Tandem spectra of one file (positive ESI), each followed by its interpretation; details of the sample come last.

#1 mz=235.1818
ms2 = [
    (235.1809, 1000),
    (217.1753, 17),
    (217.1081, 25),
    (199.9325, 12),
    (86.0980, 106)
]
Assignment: Best ion formula, uncertain: C14H23N2O+. A better scan would help confirm this. tR 2.5 min.

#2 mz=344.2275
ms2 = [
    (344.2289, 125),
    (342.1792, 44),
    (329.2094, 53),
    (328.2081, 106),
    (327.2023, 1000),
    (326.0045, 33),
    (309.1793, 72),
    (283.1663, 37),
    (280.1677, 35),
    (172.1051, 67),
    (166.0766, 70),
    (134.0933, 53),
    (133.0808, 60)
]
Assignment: heptaethylene glycol, OCCOCCOCCOCCOCCOCCOCCO; C14H30O8, [M+NH4]+. No standard was run. Class: Organooxygen compounds. A better scan would help confirm this. tR 2.5 min.
Peak assignments: 327.2023 C14H31O8+ loss of NH3; 344.2289 precursor
Ranked candidates for C14H30O8 [M+NH4]+: heptaethylene glycol, OCCOCCOCCOCCOCCOCCOCCO: 91%; other: 9%

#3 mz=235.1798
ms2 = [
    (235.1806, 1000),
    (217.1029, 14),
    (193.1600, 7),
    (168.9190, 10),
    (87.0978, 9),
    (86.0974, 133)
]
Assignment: Likely formula C14H22N2O ([M+H]+, ion C14H23N2O+). tR 2.5 min.
Peak assignments: 86.0974 C5H12N+ loss of C9H11NO; 193.1600 C13H21O+ loss of CH2N2; 235.1806 precursor

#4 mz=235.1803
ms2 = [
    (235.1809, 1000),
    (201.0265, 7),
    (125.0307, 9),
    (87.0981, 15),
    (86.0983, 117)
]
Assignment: Best ion formula, uncertain: C14H23N2O+. tR 2.5 min.

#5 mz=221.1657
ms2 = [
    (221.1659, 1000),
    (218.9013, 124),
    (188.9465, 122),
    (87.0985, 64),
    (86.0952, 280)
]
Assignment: Tentatively prilocaine, CCCNC(C)C(=O)Nc1ccccc1C or a related isomer (C13H20N2O, [M+H]+). tR 2.5 min.

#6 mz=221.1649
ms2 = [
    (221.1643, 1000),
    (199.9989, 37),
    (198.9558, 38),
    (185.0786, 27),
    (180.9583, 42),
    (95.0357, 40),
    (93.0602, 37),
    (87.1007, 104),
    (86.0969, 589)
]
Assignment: Likely formula C13H20N2O ([M+H]+, ion C13H21N2O+). A better scan would help confirm this. tR 2.6 min.
Peak assignments: 86.0969 C5H12N+ loss of C8H9NO; 221.1643 precursor
Ranked candidates for C13H20N2O [M+H]+: prilocaine, CCCNC(C)C(=O)Nc1ccccc1C: 14%; other: 86%

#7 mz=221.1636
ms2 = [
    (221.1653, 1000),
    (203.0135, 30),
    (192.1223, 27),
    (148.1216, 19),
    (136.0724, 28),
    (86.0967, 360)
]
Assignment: [M+H]+ of C13H20N2O, probably prilocaine, CCCNC(C)C(=O)Nc1ccccc1C. Class: Carboxylic acids and derivatives. tR 2.6 min.
Peak assignments: 86.0967 C5H12N+ loss of C8H9NO; 221.1653 precursor
Ranked candidates for C13H20N2O [M+H]+: prilocaine, CCCNC(C)C(=O)Nc1ccccc1C: 83%; other: 17%

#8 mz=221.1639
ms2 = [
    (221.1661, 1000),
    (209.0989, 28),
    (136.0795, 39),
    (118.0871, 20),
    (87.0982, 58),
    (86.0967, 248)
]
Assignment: [M+H]+ of C13H20N2O, probably prilocaine, CCCNC(C)C(=O)Nc1ccccc1C. Class: Carboxylic acids and derivatives. tR 2.6 min.
Peak assignments: 86.0967 C5H12N+ loss of C8H9NO; 221.1661 precursor
Ranked candidates for C13H20N2O [M+H]+: prilocaine, CCCNC(C)C(=O)Nc1ccccc1C: 76%; other: 24%

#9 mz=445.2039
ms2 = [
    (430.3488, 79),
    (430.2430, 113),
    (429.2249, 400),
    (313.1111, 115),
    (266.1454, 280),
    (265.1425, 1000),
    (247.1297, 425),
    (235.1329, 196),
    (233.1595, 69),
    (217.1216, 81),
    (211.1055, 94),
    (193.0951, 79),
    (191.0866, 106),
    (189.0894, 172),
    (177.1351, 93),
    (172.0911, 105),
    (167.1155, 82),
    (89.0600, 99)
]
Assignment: Likely formula C21H32O10 ([M+H]+, ion C21H33O10+). A better scan would help confirm this. tR 2.7 min.
Peak assignments: 89.0600 C4H9O2+; 189.0894 C12H13O2+; 191.0866 C15H11+; 217.1216 C14H17O2+; 235.1329 C14H19O3+; 265.1425 C15H21O4+ loss of C6H12O6; 313.1111 C11H21O10+ loss of C10H12

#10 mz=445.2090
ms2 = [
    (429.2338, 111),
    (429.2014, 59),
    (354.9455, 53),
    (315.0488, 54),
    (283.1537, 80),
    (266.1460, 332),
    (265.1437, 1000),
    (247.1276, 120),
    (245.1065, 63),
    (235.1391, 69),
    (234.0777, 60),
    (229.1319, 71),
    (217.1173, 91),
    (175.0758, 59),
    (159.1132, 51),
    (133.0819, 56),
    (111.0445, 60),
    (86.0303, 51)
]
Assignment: [M+H]+ of C21H32O10; probably dihydrophaseic acid 4-O-glucoside, CC(C=CC1(O)C2(C)COC1(C)CC(OC1OC(CO)C(O)C(O)C1O)C2)=CC(=O)O or a near isomer. A better scan would help confirm this. tR 2.7 min.
Peak assignments: 111.0445 C6H7O2+; 175.0758 C11H11O2+; 265.1437 C15H21O4+ loss of C6H12O6; 283.1537 C15H23O5+ loss of C6H10O5
Ranked candidates for C21H32O10 [M+H]+: dihydrophaseic acid 4-O-glucoside, CC(C=CC1(O)C2(C)COC1(C)CC(OC1OC(CO)C(O)C(O)C1O)C2)=CC(=O)O: 73%; other: 27%

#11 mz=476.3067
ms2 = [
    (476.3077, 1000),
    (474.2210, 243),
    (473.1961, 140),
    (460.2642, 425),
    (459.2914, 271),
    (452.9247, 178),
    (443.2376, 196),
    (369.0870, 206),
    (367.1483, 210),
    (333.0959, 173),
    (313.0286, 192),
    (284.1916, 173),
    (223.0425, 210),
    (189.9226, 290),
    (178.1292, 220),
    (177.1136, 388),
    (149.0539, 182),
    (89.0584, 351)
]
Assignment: Best ion formula, uncertain: C20H46NO11+. Much of the strong signal is not assigned to this ion. tR 2.8 min.

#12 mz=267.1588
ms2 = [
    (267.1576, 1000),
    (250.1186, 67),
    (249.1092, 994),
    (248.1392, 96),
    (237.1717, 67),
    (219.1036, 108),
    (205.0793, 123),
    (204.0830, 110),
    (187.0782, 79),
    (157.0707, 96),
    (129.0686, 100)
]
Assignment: The ion is C13H24NaO4+. Much of the strong signal is not assigned to this ion. tR 2.9 min.

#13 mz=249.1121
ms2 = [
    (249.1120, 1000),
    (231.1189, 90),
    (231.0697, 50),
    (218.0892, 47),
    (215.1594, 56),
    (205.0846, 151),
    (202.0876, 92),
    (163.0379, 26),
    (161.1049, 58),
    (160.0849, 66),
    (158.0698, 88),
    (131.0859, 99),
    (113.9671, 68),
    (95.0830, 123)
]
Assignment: Best ion formula, uncertain: C14H17O4+. tR 2.9 min.

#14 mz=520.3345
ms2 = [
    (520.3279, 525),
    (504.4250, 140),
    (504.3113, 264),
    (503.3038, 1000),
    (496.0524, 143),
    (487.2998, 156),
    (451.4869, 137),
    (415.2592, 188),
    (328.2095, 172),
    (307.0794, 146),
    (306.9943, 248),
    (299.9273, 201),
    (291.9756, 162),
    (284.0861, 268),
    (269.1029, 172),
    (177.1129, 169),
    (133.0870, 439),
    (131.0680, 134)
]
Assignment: The ion is C22H50NO12+. A better scan would help confirm this. tR 2.9 min.

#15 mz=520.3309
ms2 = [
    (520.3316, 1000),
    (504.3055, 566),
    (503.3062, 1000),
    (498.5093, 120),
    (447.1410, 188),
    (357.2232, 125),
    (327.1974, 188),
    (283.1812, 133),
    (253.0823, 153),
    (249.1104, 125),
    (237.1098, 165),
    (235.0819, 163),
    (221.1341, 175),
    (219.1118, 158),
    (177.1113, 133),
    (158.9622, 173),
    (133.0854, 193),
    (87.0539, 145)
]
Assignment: The ion is C22H50NO12+. A better scan would help confirm this. tR 2.9 min.

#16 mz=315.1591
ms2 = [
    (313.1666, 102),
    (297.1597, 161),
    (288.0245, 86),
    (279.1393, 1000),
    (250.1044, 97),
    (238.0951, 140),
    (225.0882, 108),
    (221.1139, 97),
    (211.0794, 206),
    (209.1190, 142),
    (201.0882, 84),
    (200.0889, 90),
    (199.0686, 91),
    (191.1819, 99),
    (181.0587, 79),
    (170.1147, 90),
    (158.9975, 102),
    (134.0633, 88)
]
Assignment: Best ion formula, uncertain: C19H23O4+. tR 2.9 min.
Peak assignments: 279.1393 C19H19O2+ loss of 2 H2O

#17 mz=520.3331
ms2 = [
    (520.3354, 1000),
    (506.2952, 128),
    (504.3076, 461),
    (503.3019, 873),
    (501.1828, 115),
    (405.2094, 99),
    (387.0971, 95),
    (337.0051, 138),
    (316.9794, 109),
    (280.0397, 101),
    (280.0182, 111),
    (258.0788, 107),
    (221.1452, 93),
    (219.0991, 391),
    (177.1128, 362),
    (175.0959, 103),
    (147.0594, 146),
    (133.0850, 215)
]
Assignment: The ion is C22H50NO12+. A better scan would help confirm this. tR 2.9 min.

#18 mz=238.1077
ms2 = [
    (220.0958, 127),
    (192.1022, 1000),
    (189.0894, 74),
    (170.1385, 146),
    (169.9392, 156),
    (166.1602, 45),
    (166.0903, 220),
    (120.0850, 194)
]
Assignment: Likely formula C12H15NO4 ([M+H]+, ion C12H16NO4+). Class: Carboxylic acids and derivatives. A better scan would help confirm this. tR 3.0 min.
Peak assignments: 192.1022 C11H14NO2+ loss of CH2O2; 220.0958 C12H14NO3+ loss of H2O
Ranked candidates for C12H15NO4 [M+H]+: N-lactoyl-phenylalanine, CC(O)C(=O)NC(Cc1ccccc1)C(=O)O: 29%; 3-hydroxypropionyl phenylalanine, O=C(CCO)NC(Cc1ccccc1)C(=O)O: 5%; other: 66%

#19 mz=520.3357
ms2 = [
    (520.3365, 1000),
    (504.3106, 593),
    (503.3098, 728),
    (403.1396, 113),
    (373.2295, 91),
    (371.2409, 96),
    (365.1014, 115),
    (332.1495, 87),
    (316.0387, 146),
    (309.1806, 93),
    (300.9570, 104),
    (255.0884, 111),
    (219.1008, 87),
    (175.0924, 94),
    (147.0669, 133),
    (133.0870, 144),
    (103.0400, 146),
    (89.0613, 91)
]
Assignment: The ion is C22H50NO12+. A better scan would help confirm this. tR 3.0 min.

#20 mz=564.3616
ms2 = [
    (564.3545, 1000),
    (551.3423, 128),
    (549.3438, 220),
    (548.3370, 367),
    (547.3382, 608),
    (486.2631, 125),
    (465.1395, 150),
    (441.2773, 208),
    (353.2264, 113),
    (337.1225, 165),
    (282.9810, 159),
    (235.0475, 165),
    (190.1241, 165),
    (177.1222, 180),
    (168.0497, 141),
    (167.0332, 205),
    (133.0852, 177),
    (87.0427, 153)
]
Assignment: The ion is C24H54NO13+. A better scan would help confirm this. tR 3.0 min.

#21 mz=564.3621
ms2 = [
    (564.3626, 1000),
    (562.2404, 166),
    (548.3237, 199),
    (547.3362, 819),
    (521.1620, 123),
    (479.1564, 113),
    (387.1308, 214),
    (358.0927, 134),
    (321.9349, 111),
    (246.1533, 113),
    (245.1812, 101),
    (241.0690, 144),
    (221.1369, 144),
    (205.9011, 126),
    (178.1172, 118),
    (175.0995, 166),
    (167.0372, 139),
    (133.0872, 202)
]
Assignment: Best ion formula, uncertain: C24H54NO13+. A better scan would help confirm this. tR 3.0 min.

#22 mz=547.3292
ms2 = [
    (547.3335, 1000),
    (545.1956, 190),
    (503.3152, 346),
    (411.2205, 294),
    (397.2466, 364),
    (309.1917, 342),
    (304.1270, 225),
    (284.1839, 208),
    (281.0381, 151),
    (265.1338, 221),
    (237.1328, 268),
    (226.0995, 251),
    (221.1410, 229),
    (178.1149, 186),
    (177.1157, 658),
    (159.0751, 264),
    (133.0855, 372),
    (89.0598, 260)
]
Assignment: Best ion formula, uncertain: C24H51O13+. A better scan would help confirm this. Much of the strong signal is not assigned to this ion. tR 3.0 min.

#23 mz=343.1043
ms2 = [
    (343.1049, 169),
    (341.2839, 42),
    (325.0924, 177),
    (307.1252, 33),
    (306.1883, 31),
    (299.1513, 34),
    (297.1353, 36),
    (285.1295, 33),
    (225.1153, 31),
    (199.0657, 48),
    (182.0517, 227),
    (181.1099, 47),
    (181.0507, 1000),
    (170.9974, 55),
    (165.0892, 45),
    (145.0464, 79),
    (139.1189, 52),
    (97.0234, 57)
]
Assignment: The ion is C15H19O9+. A better scan would help confirm this. tR 3.1 min.
Peak assignments: 181.0507 C9H9O4+ loss of C6H10O5; 325.0924 C15H17O8+ loss of H2O; 343.1049 precursor
Ranked candidates for C15H20O10 [M+H-H2O]+: COc1cc(C(=O)OCC2OC(O)C(O)C(O)C2O)cc(OC)c1O: 25%; Benzoic acid + 1O, 2MeO, O-Hex, COc1cc(C(=O)OC2OC(CO)C(O)C(O)C2O)cc(OC)c1O: 5%; other: 70%

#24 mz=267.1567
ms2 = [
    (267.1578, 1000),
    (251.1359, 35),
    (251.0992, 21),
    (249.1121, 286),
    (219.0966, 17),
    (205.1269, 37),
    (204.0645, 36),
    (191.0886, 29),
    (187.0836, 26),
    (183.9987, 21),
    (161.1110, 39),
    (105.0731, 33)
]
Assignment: Best ion formula, uncertain: C15H23O4+. A better scan would help confirm this. tR 3.1 min.

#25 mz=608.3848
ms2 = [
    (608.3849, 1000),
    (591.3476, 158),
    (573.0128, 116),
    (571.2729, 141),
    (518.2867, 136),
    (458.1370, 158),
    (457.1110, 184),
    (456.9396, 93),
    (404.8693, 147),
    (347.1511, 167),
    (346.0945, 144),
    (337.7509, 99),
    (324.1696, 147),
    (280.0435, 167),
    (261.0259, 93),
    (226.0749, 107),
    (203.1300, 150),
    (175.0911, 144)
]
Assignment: The ion is C26H58NO14+. A better scan would help confirm this. tR 3.1 min.

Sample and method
Source: Homo sapiens
Instrument: maXis
Study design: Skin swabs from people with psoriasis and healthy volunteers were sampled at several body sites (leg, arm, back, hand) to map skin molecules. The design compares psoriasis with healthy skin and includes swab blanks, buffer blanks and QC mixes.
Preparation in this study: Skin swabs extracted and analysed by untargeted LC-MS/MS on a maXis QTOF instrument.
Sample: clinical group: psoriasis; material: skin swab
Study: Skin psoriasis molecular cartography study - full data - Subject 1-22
Tags: Skin, Psoriasis
MassIVE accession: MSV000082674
